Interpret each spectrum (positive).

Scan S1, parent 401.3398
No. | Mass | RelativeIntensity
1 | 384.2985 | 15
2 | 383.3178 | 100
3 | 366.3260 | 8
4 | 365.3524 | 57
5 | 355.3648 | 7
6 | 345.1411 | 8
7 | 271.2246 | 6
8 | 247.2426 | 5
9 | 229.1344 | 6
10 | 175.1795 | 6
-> Composition C27H45O2+; not identified further. A better scan would help confirm this. Some main peaks are unassigned, so the spectrum may be mixed. It comes off at 1933 s.

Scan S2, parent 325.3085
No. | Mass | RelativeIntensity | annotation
1 | 325.3076 | 100 | precursor
2 | 307.2986 | 21 | C21H39O+ (H2O lost)
3 | 289.2885 | 6 | C21H37+ (2 H2O lost)
4 | 149.1321 | 4 | C11H17+ (C10H24O2 lost)
5 | 135.1166 | 4 | C10H15+ (C11H26O2 lost)
6 | 123.1165 | 4 | C9H15+
7 | 111.1164 | 4 | C8H15+
8 | 109.1008 | 4 | C8H13+
9 | 97.1006 | 5 | C7H13+
10 | 95.0850 | 6 | C7H11+
-> Ion C21H41O2+, likely [M+H]+ of C21H40O2; structure open. It comes off at 1936 s.

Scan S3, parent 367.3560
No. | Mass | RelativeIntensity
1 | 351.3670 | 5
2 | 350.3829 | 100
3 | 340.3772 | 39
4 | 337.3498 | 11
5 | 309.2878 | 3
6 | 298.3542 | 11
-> Tentative composition C24H47O2+. A better scan would help confirm this. Some main peaks are unassigned, so the spectrum may be mixed. It comes off at 1948 s.

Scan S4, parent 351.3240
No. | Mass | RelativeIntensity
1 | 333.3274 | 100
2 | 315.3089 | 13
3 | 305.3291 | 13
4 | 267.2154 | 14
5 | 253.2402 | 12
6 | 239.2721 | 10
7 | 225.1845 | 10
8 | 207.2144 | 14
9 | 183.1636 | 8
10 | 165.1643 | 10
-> Composition C23H43O2+; not identified further. A better scan would help confirm this. Some main peaks are unassigned, so the spectrum may be mixed. It comes off at 1950 s.

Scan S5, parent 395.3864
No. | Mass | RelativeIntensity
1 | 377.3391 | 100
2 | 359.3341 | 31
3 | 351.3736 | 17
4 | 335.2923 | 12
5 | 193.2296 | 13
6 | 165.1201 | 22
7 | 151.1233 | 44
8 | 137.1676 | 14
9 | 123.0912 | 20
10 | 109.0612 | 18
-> Composition C26H51O2+; not identified further. A better scan would help confirm this. Some main peaks are unassigned, so the spectrum may be mixed. It comes off at 1954 s.

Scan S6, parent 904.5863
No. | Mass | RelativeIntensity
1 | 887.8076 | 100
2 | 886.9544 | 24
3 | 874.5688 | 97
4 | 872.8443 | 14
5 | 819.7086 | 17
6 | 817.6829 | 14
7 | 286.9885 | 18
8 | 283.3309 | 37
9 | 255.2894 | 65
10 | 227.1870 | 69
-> Tentative composition C47H87NO13P+. Some main peaks are unassigned, so the spectrum may be mixed. It comes off at 1959 s.

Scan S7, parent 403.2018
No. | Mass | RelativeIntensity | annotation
1 | 403.2019 | 87 | precursor
2 | 347.1393 | 100 | C19H24O4P+ (C4H8 lost)
3 | 291.0770 | 39 | C15H16O4P+ (C8H16 lost)
4 | 197.0356 | 8 | C9H10O3P+
-> Tentative composition C23H32O4P+. It comes off at 1960 s.
Possible structures for C23H31O4P [M+H]+ (probability): Cc1cc2c(c(C(C)(C)C)c1)OP(=O)(O)Oc1c(cc(C)cc1C(C)(C)C)C2 (24%) | none of these (76%)

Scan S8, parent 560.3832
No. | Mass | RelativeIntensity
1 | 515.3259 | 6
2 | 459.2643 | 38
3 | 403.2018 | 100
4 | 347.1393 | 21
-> Tentative formulas, best first: C33H55NO4P+ (90% of fragment height). Top candidate: [M+H]+ of C33H54NO4P. If C33H55NO4P+: main product ions: 515.3259 C31H48O4P+, 459.2643 C27H40O4P+, 403.2018 C23H32O4P+, 347.1393 C19H24O4P+. It comes off at 1968 s.

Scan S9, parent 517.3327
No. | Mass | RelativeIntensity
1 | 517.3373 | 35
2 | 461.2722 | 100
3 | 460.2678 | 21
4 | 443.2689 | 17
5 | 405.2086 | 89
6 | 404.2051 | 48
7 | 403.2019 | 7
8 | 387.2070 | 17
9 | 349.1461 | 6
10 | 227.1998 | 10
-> Tentative composition C31H48O4P+. What was isolated is the M+2 isotope of that ion. It comes off at 1973 s.

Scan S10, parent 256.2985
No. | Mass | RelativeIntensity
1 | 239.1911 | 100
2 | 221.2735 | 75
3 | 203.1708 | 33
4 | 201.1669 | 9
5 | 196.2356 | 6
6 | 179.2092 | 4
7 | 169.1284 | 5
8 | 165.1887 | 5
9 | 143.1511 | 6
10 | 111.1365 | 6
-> Tentative composition C17H38N+. Some main peaks are unassigned, so the spectrum may be mixed. It comes off at 1984 s.

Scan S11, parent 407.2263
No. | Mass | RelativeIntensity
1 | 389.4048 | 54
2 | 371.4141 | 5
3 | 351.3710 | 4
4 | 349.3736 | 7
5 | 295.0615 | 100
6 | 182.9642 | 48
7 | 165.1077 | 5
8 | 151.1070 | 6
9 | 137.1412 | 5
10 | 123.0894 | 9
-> Tentative composition C20H39O4S2+. A better scan would help confirm this. Some main peaks are unassigned, so the spectrum may be mixed. It comes off at 1988 s.

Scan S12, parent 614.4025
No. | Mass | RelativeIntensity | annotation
1 | 543.4237 | 11 | 
2 | 475.3971 | 30 | 
3 | 385.2948 | 13 | C22H41O5+
4 | 286.3093 | 9 | C18H40NO+
5 | 270.3148 | 17 | C18H40N+
6 | 239.2368 | 6 | C16H31O+
7 | 129.0542 | 26 | C6H9O3+
8 | 111.0436 | 18 | C6H7O2+
9 | 105.0328 | 12 | C7H5O+
10 | 91.0536 | 100 | C7H7+
-> Ion C36H56NO7+, likely [M+NH4]+ of C36H52O7; structure open. It comes off at 1991 s.
Possible structures for C36H52O7 [M+NH4]+ (probability): CCCCCCCCCCCCCCCC(=O)OCC(O)C1OC(c2ccccc2)OC2COC(c3ccccc3)OC21 (18%) | CC(C)CCCCCCCCCCCCC(=O)OCC(O)C1OC(c2ccccc2)OC2COC(c3ccccc3)OC21 (10%) | none of these (72%)

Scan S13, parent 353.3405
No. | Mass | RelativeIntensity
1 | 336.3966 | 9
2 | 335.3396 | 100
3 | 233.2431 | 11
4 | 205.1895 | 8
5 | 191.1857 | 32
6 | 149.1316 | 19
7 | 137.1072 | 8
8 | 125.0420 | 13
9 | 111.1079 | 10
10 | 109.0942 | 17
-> Composition C23H45O2+; not identified further. A better scan would help confirm this. Some main peaks are unassigned, so the spectrum may be mixed. It comes off at 1995 s.

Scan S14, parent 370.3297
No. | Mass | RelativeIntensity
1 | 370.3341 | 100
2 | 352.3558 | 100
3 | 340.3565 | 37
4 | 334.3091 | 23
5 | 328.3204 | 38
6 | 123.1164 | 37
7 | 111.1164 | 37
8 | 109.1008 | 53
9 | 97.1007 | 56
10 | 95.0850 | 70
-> Losses from the precursor: 2 H2O to 334.3091, C2H2O to 328.3204. Fragments with one fitting formula: 123.1164 C9H15+, 111.1164 C8H15+, 109.1008 C8H13+, 97.1007 C7H13+, 95.0850 C7H11+. It comes off at 1996 s.

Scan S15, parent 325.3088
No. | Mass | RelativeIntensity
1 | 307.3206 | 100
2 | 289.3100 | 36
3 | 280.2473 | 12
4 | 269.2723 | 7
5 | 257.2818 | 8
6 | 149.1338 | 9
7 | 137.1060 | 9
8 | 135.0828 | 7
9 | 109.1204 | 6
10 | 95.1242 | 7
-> Composition C21H41O2+; not identified further. A better scan would help confirm this. It comes off at 1999 s.

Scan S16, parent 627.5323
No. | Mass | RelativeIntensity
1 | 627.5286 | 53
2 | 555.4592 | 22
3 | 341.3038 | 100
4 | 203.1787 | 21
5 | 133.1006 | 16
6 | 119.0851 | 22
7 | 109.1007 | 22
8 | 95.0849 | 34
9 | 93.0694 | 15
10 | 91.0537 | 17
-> Tentative formulas, best first: C41H71O4+ (86% of fragment height). Top candidate: [M+H]+ of C41H70O4. If C41H71O4+: fragments: 341.3038 C21H41O3+, 203.1787 C15H23+, 133.1006 C10H13+, 119.0851 C9H11+, 109.1007 C8H13+, 95.0849 C7H11+, 93.0694 C7H9+, 91.0537 C7H7+. It comes off at 1999 s.

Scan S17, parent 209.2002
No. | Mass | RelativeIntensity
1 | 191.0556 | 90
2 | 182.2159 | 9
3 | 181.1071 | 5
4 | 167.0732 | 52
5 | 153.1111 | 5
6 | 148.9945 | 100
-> Composition C13H25N2+; not identified further. A better scan would help confirm this. Some main peaks are unassigned, so the spectrum may be mixed. It comes off at 2004 s.

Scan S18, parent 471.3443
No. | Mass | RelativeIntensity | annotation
1 | 415.2389 | 31 | 
2 | 345.2047 | 33 | C21H29O4+ (C9H18 lost)
3 | 251.1630 | 37 | C15H23O3+
4 | 233.1528 | 34 | C15H21O2+
5 | 209.1529 | 100 | C13H21O2+
6 | 205.1582 | 31 | C14H21O+
7 | 165.1632 | 51 | C12H21+
8 | 163.1476 | 31 | C12H19+
9 | 123.1165 | 22 | C9H15+
10 | 109.1006 | 25 | C8H13+
-> Ion C30H47O4+, likely [M+H]+ of C30H46O4; structure open. It comes off at 2004 s.

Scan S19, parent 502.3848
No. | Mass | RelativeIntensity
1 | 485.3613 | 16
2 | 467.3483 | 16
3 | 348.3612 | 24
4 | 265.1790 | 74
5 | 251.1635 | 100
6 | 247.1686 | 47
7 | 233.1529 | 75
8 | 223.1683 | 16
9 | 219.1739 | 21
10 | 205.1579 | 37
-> Losses from the precursor: H2O + NH3 to 467.3483. Tentative formulas, best first: C31H52NO4+ (90% of fragment height); C26H52N3O6+ (82% of fragment height). If C31H52NO4+: peaks explained: 485.3613 C31H49O4+, 467.3483 C31H47O3+, 348.3612 C24H46N+, 265.1790 C16H25O3+, 251.1635 C15H23O3+, 247.1686 C16H23O2+, 233.1529 C15H21O2+, 223.1683 C14H23O2+, 219.1739 C15H23O+, 205.1579 C14H21O+. It comes off at 2006 s.

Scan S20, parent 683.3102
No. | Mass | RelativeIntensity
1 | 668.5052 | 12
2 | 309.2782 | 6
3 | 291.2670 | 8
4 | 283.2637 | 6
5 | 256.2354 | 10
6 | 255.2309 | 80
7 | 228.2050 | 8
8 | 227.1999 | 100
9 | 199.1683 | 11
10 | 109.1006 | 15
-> Fragments with one fitting formula: 109.1006 C8H13+. It comes off at 2007 s.

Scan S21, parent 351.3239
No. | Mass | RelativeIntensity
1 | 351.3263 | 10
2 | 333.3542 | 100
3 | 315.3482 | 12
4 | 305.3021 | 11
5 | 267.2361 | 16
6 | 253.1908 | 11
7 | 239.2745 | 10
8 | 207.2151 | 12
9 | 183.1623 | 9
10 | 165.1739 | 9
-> Composition C23H43O2+; not identified further. A better scan would help confirm this. Some main peaks are unassigned, so the spectrum may be mixed. It comes off at 2012 s.

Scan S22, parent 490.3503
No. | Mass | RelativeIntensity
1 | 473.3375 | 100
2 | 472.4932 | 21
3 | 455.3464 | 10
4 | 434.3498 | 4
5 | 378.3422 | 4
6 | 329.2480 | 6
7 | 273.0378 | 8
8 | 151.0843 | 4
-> Tentative composition C29H48NO5+. A better scan would help confirm this. Some main peaks are unassigned, so the spectrum may be mixed. It comes off at 2015 s.

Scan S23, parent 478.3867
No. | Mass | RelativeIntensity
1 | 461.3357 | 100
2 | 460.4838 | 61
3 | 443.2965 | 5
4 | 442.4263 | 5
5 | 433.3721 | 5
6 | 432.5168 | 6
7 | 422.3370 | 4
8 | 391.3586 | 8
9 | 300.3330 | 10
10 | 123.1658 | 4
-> Tentative composition C29H52NO4+. A better scan would help confirm this. Some main peaks are unassigned, so the spectrum may be mixed. It comes off at 2019 s.

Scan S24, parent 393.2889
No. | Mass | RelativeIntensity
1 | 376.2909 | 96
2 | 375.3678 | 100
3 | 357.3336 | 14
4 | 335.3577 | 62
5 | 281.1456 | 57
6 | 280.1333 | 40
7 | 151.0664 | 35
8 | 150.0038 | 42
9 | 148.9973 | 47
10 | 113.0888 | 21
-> Unassigned. It comes off at 2020 s.

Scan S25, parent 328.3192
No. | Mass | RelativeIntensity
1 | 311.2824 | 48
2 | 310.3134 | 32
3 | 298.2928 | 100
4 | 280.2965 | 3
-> Composition C20H42NO2+; not identified further. A better scan would help confirm this. It comes off at 2021 s.

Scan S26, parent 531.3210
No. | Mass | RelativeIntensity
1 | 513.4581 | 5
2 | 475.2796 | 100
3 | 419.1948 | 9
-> Tentative composition C34H39N6+. A better scan would help confirm this. Some main peaks are unassigned, so the spectrum may be mixed. It comes off at 2024 s.

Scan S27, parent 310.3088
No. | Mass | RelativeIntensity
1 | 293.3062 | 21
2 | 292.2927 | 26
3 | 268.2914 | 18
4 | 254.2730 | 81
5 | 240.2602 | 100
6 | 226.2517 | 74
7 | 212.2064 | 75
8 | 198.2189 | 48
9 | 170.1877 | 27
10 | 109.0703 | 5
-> Tentative composition C20H40NO+. A better scan would help confirm this. It comes off at 2028 s.

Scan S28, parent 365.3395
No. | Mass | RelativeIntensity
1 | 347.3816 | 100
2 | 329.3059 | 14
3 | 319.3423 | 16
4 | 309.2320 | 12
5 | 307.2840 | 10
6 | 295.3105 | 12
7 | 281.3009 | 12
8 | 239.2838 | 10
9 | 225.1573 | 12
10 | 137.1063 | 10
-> Composition C24H45O2+; not identified further. A better scan would help confirm this. Some main peaks are unassigned, so the spectrum may be mixed. It comes off at 2037 s.

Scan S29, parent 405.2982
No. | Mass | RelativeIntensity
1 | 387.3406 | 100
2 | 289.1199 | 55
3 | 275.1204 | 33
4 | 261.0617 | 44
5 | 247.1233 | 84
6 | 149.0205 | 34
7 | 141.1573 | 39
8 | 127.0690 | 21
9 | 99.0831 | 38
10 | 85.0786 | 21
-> Tentative composition C25H41O4+. A better scan would help confirm this. Some main peaks are unassigned, so the spectrum may be mixed. It comes off at 2039 s.

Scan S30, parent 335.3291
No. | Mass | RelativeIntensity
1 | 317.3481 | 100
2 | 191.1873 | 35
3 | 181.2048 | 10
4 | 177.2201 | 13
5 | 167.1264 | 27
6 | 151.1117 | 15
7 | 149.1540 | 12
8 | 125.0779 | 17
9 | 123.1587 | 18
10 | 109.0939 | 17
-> Composition C23H43O+; not identified further. A better scan would help confirm this. Some main peaks are unassigned, so the spectrum may be mixed. It comes off at 2040 s.

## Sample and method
Sample origin: Homo sapiens
Acquired on: LTQ Orbitrap Velos
Treatment: mock infection
Extract: MPLEx chloroform phase (lipids)
Material: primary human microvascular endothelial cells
Time: 0 h
Method: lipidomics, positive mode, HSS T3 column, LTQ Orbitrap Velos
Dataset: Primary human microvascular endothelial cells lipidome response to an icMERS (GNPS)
Keywords: omics, lipidomics, MERS-CoV
